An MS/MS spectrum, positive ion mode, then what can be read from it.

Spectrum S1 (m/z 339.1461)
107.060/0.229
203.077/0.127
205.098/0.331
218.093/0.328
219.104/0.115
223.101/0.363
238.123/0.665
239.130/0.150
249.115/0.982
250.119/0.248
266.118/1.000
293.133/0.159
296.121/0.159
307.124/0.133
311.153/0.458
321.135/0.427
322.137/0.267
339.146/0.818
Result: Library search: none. Tentative formulas, best first: C15H23N4O3S+ (95% of fragment height). Neutral losses: H2O to 321.135, CO to 311.153, CH4O to 307.124. It comes off at 153 s.

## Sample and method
MS platform: impact
Sample: material: sea surface water; extract: carbon solid-phase filter; method: injection 20 uL
Title: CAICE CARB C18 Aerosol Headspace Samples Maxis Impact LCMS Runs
